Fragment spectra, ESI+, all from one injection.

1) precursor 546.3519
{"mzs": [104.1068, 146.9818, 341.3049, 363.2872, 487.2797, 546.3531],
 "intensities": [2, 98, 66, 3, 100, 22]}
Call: Fragment formulas: 487.2797 C23H45NaO7P+, 341.3049 C21H41O3+, 146.9818 C2H5NaO4P+. Probably LPC 18:0, C26H54NO7P, as [M+Na]+. Retention 8.7 min.

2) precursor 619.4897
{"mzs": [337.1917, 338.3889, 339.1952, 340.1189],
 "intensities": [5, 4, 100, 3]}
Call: Best ion formula, uncertain: C36H68NaO6+. This scan alone may not settle the call. Retention 8.7 min.

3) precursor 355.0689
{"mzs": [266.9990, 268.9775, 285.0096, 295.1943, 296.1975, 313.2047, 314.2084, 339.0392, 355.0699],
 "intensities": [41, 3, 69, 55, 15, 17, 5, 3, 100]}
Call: Reads as siloxane background ion. Retention 8.7 min.

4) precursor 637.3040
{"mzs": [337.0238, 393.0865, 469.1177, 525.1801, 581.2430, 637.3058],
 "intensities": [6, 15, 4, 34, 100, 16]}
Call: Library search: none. Tentative formulas, best first: C29H49O15+ (92% of fragment height). If C29H49O15+: fragments: 581.2430 C25H41O15+, 525.1801 C21H33O15+, 393.0865 C11H21O15+, 337.0238 C7H13O15+. Precursor loses C4H8 to 581.2430. Retention 8.8 min.

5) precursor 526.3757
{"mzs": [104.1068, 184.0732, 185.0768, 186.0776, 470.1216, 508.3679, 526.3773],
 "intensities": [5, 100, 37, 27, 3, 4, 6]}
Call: Best ion formula, uncertain: C26H55NO7P+. Class: Glycerophospholipids. The selected precursor is its M+2 isotope peak. Retention 8.8 min.

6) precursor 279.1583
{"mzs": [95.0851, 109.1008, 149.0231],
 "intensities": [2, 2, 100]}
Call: Tentatively Dibutyl phthalate, CCCCOC(=O)c1ccccc1C(=O)OCCCC or a related isomer (C16H22O4, [M+H]+). Class: Benzene and substituted derivatives. Retention 8.9 min.
Candidates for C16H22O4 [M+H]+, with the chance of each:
  0.52 Dibutyl phthalate, CCCCOC(=O)c1ccccc1C(=O)OCCCC
  0.07 Diisobutyl phthalate, CC(C)COC(=O)c1ccccc1C(=O)OCC(C)C
  0.05 MEHP, CCCCC(CC)COC(=O)c1ccccc1C(=O)O
  0.36 none of these

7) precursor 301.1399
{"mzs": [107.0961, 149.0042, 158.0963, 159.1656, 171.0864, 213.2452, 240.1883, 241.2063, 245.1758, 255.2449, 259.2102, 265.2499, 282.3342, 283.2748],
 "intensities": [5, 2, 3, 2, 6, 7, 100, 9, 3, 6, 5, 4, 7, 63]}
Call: Best ion formula, uncertain: C16H22NaO4+. This scan alone may not settle the call. Retention 9.0 min.

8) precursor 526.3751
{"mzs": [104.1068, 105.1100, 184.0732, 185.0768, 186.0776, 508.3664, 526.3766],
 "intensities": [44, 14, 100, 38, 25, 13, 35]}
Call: Best ion formula, uncertain: C26H55NO7P+. The selected precursor is its M+2 isotope peak. Retention 9.0 min.

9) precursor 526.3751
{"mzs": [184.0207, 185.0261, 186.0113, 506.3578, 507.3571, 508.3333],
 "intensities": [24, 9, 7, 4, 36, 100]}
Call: Best ion formula, uncertain: C26H55NO7P+. The selected precursor is its M+2 isotope peak. Retention 9.1 min.

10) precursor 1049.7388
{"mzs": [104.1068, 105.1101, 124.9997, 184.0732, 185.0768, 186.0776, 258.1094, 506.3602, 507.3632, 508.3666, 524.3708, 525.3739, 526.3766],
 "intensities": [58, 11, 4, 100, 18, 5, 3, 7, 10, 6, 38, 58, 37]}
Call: Best ion formula, uncertain: C52H109N2O14P2+. The selected precursor is its M+2 isotope peak. Retention 9.1 min.

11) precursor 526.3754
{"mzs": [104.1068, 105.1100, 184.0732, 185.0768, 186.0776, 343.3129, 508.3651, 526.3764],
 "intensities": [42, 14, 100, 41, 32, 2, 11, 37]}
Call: Best ion formula, uncertain: C26H55NO7P+. The selected precursor is its M+2 isotope peak. Retention 9.2 min.

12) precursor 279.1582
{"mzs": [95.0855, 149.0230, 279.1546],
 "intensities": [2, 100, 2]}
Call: Tentatively Dibutyl phthalate, CCCCOC(=O)c1ccccc1C(=O)OCCCC or a related isomer (C16H22O4, [M+H]+). Class: Benzene and substituted derivatives. Retention 9.3 min.
Candidates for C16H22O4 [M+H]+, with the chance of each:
  0.52 Dibutyl phthalate, CCCCOC(=O)c1ccccc1C(=O)OCCCC
  0.07 Diisobutyl phthalate, CC(C)COC(=O)c1ccccc1C(=O)OCC(C)C
  0.05 MEHP, CCCCC(CC)COC(=O)c1ccccc1C(=O)O
  0.36 none of these

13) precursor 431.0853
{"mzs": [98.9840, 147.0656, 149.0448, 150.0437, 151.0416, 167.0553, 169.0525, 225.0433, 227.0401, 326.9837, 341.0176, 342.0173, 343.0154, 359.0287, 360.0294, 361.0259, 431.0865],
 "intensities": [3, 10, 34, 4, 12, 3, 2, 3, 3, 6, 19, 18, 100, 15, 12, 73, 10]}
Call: Reads as metal adduct ion. Retention 9.4 min.

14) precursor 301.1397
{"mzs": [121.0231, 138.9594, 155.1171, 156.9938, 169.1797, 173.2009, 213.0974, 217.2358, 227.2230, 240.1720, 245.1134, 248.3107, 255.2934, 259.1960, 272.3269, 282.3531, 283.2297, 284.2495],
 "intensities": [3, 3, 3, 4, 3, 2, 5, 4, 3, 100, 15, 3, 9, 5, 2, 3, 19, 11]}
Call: Ion formula C16H22NaO4+; adduct and structure open. This ion alone may not settle the call. Retention 9.5 min.

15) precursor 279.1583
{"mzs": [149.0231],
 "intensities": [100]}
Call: C16H23O4+; most likely C16H22O4 as [M+H]+. No structure assigned. Class: Benzene and substituted derivatives. Retention 9.5 min.
Candidates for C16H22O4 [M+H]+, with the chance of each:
  0.27 Dibutyl phthalate, CCCCOC(=O)c1ccccc1C(=O)OCCCC
  0.05 Diisobutyl phthalate, CC(C)COC(=O)c1ccccc1C(=O)OCC(C)C
  0.05 Octyl hydrogen phthalate, CCCCCCCCOC(=O)c1ccccc1C(=O)O
  0.63 none of these

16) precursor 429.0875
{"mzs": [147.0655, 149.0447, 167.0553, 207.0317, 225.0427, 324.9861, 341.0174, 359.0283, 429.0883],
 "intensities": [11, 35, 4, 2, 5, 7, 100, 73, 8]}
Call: Reads as siloxane background ion. Retention 9.5 min.

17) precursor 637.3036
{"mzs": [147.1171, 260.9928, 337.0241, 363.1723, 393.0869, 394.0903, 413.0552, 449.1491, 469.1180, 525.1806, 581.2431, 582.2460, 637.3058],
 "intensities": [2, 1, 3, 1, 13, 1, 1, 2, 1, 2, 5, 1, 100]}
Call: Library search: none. Formula: undetermined. Precursor loses C4H8 to 581.2431. Low-mass fragments fit 147.1171 C11H15+. Retention 9.5 min.

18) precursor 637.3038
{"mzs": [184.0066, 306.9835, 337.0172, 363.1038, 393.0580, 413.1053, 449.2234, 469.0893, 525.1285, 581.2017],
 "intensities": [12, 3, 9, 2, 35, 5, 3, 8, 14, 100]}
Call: Best ion formula, uncertain: C33H51O8P2+. This scan alone may not settle the call. Retention 9.7 min.

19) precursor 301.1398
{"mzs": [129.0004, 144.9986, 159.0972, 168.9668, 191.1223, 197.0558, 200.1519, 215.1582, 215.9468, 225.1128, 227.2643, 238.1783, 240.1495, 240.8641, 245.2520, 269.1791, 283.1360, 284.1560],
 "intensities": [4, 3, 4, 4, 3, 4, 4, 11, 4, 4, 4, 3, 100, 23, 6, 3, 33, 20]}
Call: Ion formula C16H22NaO4+; adduct and structure open. This ion alone may not settle the call. Retention 9.7 min.

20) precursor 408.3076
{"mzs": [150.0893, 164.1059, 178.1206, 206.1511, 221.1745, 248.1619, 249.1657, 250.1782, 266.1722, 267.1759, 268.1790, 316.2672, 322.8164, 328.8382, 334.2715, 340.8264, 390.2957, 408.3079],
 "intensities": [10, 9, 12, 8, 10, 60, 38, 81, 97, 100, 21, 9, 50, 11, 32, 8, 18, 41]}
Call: Best ion formula, uncertain: C22H43NNaO4+. This ion alone may not settle the call. Retention 9.7 min.

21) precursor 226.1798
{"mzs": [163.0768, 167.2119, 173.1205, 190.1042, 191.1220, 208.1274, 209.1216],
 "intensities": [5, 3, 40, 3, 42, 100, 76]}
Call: Ion formula C13H24NO2+; adduct and structure open. This scan alone may not settle the call. Some main peaks are unassigned, so the spectrum may be mixed. Retention 9.8 min.

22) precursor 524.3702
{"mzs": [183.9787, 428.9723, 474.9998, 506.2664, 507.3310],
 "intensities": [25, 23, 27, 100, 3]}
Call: Best ion formula, uncertain: C26H55NO7P+. Some main peaks are unassigned, so the spectrum may be mixed. Retention 9.8 min.

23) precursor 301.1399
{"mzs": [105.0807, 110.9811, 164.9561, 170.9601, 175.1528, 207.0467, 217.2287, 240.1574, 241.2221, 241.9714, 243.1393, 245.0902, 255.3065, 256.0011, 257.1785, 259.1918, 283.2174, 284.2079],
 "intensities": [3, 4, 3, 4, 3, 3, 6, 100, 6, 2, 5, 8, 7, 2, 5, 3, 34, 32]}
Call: Ion formula C16H22NaO4+; adduct and structure open. This ion alone may not settle the call. Retention 9.9 min.

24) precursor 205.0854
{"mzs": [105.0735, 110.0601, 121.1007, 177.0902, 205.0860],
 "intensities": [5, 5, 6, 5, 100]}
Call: Fragments: 177.0902 C11H13O2+, 121.1007 C9H13+. Tentatively 2,4,6-trimethylbenzene-1,3,5-tricarbaldehyde, Cc1c(C=O)c(C)c(C=O)c(C)c1C=O (C12H12O3, [M+H]+). Retention 9.9 min.
Candidates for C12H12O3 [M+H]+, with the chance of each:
  0.52 2,4,6-trimethylbenzene-1,3,5-tricarbaldehyde, Cc1c(C=O)c(C)c(C=O)c(C)c1C=O
  0.03 CC=CC(=O)C1=C(C)C(=O)C(C)=CC1=O
  0.45 none of these

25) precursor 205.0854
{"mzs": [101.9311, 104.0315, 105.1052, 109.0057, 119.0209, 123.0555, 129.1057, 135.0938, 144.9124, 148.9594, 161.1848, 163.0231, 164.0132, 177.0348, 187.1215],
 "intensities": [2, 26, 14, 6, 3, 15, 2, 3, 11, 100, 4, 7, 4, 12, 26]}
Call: Ion formula C12H13O3+; adduct and structure open. This scan alone may not settle the call. Some main peaks are unassigned, so the spectrum may be mixed. Retention 9.9 min.

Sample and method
Acquired on: LTQ Velos ETD
Run type: pooled QC
Method: LC-MS/MS lipidomics positive mode
Data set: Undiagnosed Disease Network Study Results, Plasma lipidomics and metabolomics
